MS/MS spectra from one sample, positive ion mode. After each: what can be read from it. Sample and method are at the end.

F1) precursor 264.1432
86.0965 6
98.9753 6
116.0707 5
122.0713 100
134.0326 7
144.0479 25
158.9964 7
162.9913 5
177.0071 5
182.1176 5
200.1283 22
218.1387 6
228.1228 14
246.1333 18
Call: Composition C11H22NO6+; not identified further. This scan alone may not settle the call. Elutes at 23 s.

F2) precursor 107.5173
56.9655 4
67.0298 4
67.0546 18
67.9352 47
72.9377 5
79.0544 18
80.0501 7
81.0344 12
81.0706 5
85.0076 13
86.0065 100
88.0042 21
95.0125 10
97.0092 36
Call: Formula: undetermined. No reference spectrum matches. Elutes at 14 s.

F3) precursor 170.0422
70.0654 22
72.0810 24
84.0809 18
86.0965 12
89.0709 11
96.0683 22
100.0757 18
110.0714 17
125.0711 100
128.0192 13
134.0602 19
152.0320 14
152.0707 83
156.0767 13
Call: Ion C5H9NNaO4+, likely [M+Na]+ of C5H9NO4; structure open. Some main peaks are unassigned, so the spectrum may be mixed. Elutes at 24 s.

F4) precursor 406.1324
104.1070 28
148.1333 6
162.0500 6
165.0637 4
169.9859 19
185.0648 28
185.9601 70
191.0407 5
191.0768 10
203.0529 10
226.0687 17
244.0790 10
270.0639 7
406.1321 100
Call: Best ion formula, uncertain: C14H25NNaO11+. Elutes at 20 s.
Fragment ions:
- m/z 104.1070 C5H14NO+
- m/z 148.1333 C7H18NO2+
- m/z 185.0648 C5H13O7+
- m/z 203.0529 C6H12NaO6+
- m/z 226.0687 C8H13NNaO5+
- m/z 244.0790 C8H15NNaO6+
- m/z 406.1321 C14H25NNaO11+ precursor

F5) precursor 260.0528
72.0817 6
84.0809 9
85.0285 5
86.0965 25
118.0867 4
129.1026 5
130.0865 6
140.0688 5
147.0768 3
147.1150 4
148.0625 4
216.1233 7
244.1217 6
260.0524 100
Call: Best ion formula, uncertain: C8H15KNO6+. Another ion of the same compound would help confirm this. Elutes at 19 s.
Fragment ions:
- m/z 72.0817 C4H10N+
- m/z 84.0809 C5H10N+
- m/z 85.0285 C4H5O2+
- m/z 86.0965 C5H12N+
- m/z 118.0867 C5H12NO2+
- m/z 130.0865 C6H12NO2+
- m/z 260.0524 C8H15KNO6+ precursor

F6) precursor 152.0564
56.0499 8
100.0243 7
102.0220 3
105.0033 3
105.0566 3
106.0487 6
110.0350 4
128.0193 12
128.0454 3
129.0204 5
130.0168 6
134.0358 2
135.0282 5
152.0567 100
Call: Composition C5H6N5O+; not identified further. Elutes at 20 s.

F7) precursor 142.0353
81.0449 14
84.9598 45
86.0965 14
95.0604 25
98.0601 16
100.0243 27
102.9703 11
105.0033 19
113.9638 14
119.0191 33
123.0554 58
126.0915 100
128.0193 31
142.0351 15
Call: Mass differences fit C2H2O to 100.0243. Formula: undetermined. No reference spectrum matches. Elutes at 24 s.

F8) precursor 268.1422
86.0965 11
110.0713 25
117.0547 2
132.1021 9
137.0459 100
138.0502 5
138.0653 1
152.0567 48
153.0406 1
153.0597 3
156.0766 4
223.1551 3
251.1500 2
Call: Ion C11H18N5O3+, likely [M+H]+ of C11H17N5O3; structure open. This scan alone may not settle the call. Elutes at 27 s.
Fragment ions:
- m/z 86.0965 C5H12N+
- m/z 110.0713 C5H8N3+
- m/z 132.1021 C6H14NO2+
- m/z 137.0459 C5H5N4O+
- m/z 152.0567 C5H6N5O+

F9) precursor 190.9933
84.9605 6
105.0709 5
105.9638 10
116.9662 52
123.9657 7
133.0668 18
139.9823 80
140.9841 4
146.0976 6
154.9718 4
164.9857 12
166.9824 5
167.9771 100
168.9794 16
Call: Likely inorganic or metal-containing ion. Elutes at 15 s.

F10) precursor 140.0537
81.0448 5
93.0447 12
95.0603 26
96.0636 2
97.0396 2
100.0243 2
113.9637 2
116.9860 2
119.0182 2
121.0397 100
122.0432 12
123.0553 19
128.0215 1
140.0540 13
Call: Likely Urocanic acid, O=C(O)C=Cc1cnc[nH]1 (C6H6N2O2, [M+H]+). Likely class: Azoles. The selected precursor is its M+1 isotope peak. Elutes at 25 s.

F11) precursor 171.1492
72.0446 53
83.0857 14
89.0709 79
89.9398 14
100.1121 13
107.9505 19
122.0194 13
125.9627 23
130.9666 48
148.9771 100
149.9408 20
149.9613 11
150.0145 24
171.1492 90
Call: Best ion formula, uncertain: C9H19N2O+. Some main peaks are unassigned, so the spectrum may be mixed. Elutes at 13 s.

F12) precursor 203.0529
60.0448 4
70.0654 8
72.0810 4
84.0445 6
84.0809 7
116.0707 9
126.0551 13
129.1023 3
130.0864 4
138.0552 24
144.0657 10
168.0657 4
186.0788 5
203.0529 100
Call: Small ions: 84.0445 C4H6NO+, 60.0448 C2H6NO+. Formula: undetermined. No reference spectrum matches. Elutes at 18 s.

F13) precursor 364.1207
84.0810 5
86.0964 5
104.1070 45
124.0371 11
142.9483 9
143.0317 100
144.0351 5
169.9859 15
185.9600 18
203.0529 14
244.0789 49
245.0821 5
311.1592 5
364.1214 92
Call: Ion C12H23NNaO10+, likely [M+Na]+ of C12H23NO10; structure open. Another ion of the same compound would help confirm this. Elutes at 18 s.
Fragment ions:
- m/z 84.0810 C5H10N+
- m/z 86.0964 C5H12N+
- m/z 104.1070 C5H14NO+
- m/z 124.0371 C4H7NNaO2+
- m/z 143.0317 C4H8NaO4+
- m/z 203.0529 C6H12NaO6+
- m/z 244.0789 C8H15NNaO6+
- m/z 364.1214 C12H23NNaO10+ precursor

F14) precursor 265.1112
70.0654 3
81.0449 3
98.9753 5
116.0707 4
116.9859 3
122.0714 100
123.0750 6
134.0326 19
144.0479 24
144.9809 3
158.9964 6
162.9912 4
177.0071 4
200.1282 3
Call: Composition C12H17N4OS+; not identified further. This scan alone may not settle the call. Elutes at 21 s.
Fragment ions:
- m/z 122.0714 C6H8N3+
- m/z 144.0479 C6H10NOS+

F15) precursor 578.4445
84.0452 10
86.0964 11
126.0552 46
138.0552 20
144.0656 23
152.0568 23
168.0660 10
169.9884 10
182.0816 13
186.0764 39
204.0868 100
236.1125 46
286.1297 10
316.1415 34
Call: Small ions: 144.0656 C6H10NO3+, 86.0964 C5H12N+, 84.0452 C4H6NO+. Formula: undetermined. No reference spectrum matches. Elutes at 26 s.

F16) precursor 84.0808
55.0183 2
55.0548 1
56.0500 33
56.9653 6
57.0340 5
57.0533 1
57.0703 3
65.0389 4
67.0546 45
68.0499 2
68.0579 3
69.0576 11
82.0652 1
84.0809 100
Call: Ion C5H10N+, likely [M+H]+ of C5H9N; structure open. Elutes at 17 s.
Fragment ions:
- m/z 56.0500 C3H6N+ (loss of C2H4)
- m/z 57.0703 C4H9+ (loss of HCN)
- m/z 67.0546 C5H7+ (loss of NH3)
- m/z 84.0809 C5H10N+ precursor

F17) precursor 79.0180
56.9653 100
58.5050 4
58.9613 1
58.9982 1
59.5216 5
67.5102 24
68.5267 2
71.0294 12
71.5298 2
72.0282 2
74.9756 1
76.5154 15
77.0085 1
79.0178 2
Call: Best ion formula, uncertain: C5H3O+. May be an in-source fragment. Some main peaks are unassigned, so the spectrum may be mixed. Elutes at 22 s.

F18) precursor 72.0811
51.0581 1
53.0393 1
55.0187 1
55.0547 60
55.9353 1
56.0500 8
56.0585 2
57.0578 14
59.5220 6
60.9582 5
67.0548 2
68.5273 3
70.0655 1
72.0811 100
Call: Best ion formula, uncertain: C4H10N+. May be an in-source fragment. Elutes at 16 s.
Fragment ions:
- m/z 55.0547 C4H7+ (loss of NH3)
- m/z 56.0500 C3H6N+ (loss of CH4)
- m/z 72.0811 C4H10N+ precursor

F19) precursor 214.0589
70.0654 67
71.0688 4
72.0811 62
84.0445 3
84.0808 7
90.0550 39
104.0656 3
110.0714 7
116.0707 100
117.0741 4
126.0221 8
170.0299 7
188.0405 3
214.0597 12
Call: Likely Citrulline, NC(=O)NCCCC(N)C(=O)O (C6H13N3O3, [M+K]+). Likely class: Carboxylic acids and derivatives. Elutes at 20 s.
Fragment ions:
- m/z 70.0654 C4H8N+
- m/z 72.0811 C4H10N+
- m/z 84.0808 C5H10N+
- m/z 90.0550 C3H8NO2+
- m/z 110.0714 C5H8N3+
- m/z 116.0707 C5H10NO2+ from *CCCC(N)C(=O)O
- m/z 214.0597 C6H13KN3O3+ precursor
Ranked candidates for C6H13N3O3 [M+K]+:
- Citrulline, NC(=O)NCCCC(N)C(=O)O, p=0.85
- not listed, p=0.15

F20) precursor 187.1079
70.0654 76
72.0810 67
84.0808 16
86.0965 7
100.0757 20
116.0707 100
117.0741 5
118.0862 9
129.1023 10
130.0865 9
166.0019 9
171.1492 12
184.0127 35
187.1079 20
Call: Likely Alanyl-proline, CC(N)C(=O)N1CCCC1C(=O)O or a close isomer (C8H14N2O3, [M+H]+). Likely class: Carboxylic acids and derivatives. Elutes at 21 s.
Fragment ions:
- m/z 70.0654 C4H8N+
- m/z 72.0810 C4H10N+
- m/z 84.0808 C5H10N+
- m/z 86.0965 C5H12N+
- m/z 100.0757 C5H10NO+ (loss of C3H5NO2)
- m/z 116.0707 C5H10NO2+ (loss of C3H5NO)
- m/z 118.0862 C5H12NO2+ (loss of C3H3NO)
- m/z 129.1023 C6H13N2O+ (loss of C2H2O2)
- m/z 130.0865 C6H12NO2+ (loss of C2H3NO)
- m/z 187.1079 C8H15N2O3+ precursor
Ranked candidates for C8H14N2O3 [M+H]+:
- Alanyl-proline, CC(N)C(=O)N1CCCC1C(=O)O, p=0.73
- not listed, p=0.27

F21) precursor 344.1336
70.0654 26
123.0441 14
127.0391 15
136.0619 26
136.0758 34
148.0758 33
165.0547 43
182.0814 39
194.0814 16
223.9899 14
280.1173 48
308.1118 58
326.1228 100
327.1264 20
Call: Likely N-Fructosyl tyrosine, O=C(O)C(Cc1ccc(O)cc1)NCC1(O)OC(CO)C(O)C1O or a close isomer (C15H21NO8, [M+H]+). Likely class: Carboxylic acids and derivatives. Elutes at 24 s.
Fragment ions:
- m/z 70.0654 C4H8N+
- m/z 123.0441 C7H7O2+
- m/z 127.0391 C6H7O3+
- m/z 136.0758 C8H10NO+
- m/z 148.0758 C9H10NO+
- m/z 165.0547 C9H9O3+
- m/z 182.0814 C9H12NO3+
- m/z 194.0814 C10H12NO3+
- m/z 280.1173 C14H18NO5+ (loss of CH2O2 + H2O)
- m/z 308.1118 C15H18NO6+ (loss of 2 H2O)
- m/z 326.1228 C15H20NO7+ (loss of H2O)
Ranked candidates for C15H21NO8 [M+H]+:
- N-Fructosyl tyrosine, O=C(O)C(Cc1ccc(O)cc1)NCC1(O)OC(CO)C(O)C1O, p=0.27
- N-(1-deoxy-fructopyranos-1-yl)-tyrosine betaine, O=C(O)C(Cc1ccc(O)cc1)NCC1(O)OCC(O)C(O)C1O, p=0.15
- O=C(O)C(Cc1ccc(O)cc1)NCC(=O)C(O)C(O)C(O)CO, p=0.03
- not listed, p=0.55

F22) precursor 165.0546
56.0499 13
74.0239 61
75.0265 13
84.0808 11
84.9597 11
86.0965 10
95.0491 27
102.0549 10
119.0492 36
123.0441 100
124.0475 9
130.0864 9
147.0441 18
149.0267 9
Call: Mass differences fit H2O to 147.0441, C2H2O to 123.0441, CH2O2 to 119.0492. Small ions: 102.0549 C4H8NO2+, 86.0965 C5H12N+, 56.0499 C3H6N+. Formula: undetermined. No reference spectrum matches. Elutes at 24 s.

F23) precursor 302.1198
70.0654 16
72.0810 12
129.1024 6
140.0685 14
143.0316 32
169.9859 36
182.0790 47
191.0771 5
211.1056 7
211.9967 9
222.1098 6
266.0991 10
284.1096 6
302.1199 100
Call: Best ion formula, uncertain: C11H21NNaO7+. Elutes at 19 s.
Fragment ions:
- m/z 70.0654 C4H8N+
- m/z 72.0810 C4H10N+
- m/z 140.0685 C5H11NNaO2+
- m/z 143.0316 C4H8NaO4+
- m/z 182.0790 C7H13NNaO3+
- m/z 222.1098 C10H17NNaO3+ (loss of CH4O4)
- m/z 284.1096 C11H19NNaO6+ (loss of H2O)
- m/z 302.1199 C11H21NNaO7+ precursor
Ranked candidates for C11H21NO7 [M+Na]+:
- CC(C)C(NC(C=O)C(O)C(O)C(O)CO)C(=O)O, p=0.19
- not listed, p=0.81

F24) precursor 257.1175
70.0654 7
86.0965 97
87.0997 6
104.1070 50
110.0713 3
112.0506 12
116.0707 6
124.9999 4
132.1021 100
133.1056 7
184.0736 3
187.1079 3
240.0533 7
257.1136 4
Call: Small ions: 104.1070 C5H14NO+, 86.0965 C5H12N+, 70.0654 C4H8N+. Formula: undetermined. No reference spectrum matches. Elutes at 26 s.

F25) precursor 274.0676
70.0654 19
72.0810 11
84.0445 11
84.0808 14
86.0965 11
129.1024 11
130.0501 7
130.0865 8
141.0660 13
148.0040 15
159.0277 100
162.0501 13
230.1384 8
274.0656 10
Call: Small ions: 130.0501 C5H8NO3+, 86.0965 C5H12N+, 84.0808 C5H10N+, 84.0445 C4H6NO+, 72.0810 C4H10N+, 70.0654 C4H8N+. Formula candidates: C9H12N3O7+ (score 0.29, explains 84%). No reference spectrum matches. Elutes at 21 s.

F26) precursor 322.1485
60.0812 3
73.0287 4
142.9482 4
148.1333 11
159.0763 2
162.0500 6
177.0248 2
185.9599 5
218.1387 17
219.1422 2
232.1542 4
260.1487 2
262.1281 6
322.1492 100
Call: Best ion formula, uncertain: C13H24NO8+. Elutes at 20 s.
Fragment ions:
- m/z 60.0812 C3H10N+
- m/z 73.0287 C3H5O2+
- m/z 148.1333 C7H18NO2+
- m/z 218.1387 C10H20NO4+
- m/z 232.1542 C11H22NO4+ (loss of C2H2O4)
- m/z 260.1487 C12H22NO5+ (loss of CH2O3)
- m/z 262.1281 C11H20NO6+ (loss of C2H4O2)
- m/z 322.1492 C13H24NO8+ precursor

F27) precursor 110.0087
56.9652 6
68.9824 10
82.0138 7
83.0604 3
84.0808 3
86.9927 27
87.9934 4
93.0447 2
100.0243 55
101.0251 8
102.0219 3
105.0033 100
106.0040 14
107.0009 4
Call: Likely magnesium adduct ion: MgC3H4NO2+. Elutes at 21 s.

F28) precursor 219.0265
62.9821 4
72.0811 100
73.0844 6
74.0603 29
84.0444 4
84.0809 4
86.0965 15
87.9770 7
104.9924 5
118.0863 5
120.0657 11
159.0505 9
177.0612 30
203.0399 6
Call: Small ions: 74.0603 C3H8NO+. Formula: undetermined. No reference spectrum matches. Elutes at 20 s.

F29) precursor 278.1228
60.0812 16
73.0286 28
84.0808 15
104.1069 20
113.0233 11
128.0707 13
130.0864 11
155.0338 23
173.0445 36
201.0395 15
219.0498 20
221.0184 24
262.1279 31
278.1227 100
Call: Best ion formula, uncertain: C11H20NO7+. Elutes at 19 s.
Fragment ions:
- m/z 60.0812 C3H10N+
- m/z 73.0286 C3H5O2+
- m/z 84.0808 C5H10N+
- m/z 104.1069 C5H14NO+
- m/z 113.0233 C5H5O3+
- m/z 128.0707 C6H10NO2+
- m/z 130.0864 C6H12NO2+
- m/z 173.0445 C7H9O5+
- m/z 201.0395 C8H9O6+ (loss of C3H11NO)
- m/z 219.0498 C8H11O7+ (loss of C3H9N)
- m/z 278.1227 C11H20NO7+ precursor
Ranked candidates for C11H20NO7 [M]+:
- C[N+](C)(C)CCOC(=O)CC(O)(CC(=O)O)C(=O)O, p=0.30
- C[N+](C)(C)CCOC(=O)C(O)(CC(=O)O)CC(=O)O, p=0.11
- C[N+](C)(C)CCOC(=O)CC(C(=O)O)C(O)C(=O)O, p=0.11
- C[N+](C)(C)CCOC(=O)C(O)C(CC(=O)O)C(=O)O, p=0.07
- not listed, p=0.41

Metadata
Organism or sample type: Mus musculus
Acquired on: Q-Exactive
Preparation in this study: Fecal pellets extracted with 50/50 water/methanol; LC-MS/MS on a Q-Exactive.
Run details: latitude and longitude as deposited: 32.84 N, 117.26 W; setting: On counter; time: collection 7; material: feces; medium: high-fat diet; genotype: LDLR knockout; extract: 50/50 water/methanol; dose: 6 weeks; treatment: room air control; cage: 8
Project: Mouse Fecal Metabolites
